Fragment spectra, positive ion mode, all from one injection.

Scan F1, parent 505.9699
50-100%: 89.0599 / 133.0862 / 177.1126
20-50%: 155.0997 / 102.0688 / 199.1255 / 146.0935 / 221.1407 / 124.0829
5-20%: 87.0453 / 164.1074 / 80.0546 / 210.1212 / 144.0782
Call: Small ions: 164.1074 C10H14NO+, 89.0599 C4H9O2+. Observed at 3.8 min.

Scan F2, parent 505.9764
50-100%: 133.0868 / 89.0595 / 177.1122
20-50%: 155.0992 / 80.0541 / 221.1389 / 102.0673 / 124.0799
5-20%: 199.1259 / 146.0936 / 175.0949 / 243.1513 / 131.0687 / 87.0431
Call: Small ions: 89.0595 C4H9O2+, 87.0431 C4H7O2+. Observed at 3.8 min.

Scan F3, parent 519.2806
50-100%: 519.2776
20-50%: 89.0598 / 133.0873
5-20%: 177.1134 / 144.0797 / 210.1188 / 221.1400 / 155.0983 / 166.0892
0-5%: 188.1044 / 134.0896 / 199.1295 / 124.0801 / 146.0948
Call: The ion is C25H43O11+. This scan alone may not settle the call. Observed at 3.8 min.

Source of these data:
Organism: Homo sapiens
Acquired on: maXis impact HD
Preparation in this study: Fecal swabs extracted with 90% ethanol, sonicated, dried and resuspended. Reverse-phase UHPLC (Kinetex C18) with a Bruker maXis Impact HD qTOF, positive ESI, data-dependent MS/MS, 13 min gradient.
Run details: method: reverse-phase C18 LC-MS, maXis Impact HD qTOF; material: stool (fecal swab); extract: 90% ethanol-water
Data set: American Gut Phase 1 - Metabolomics
Accession: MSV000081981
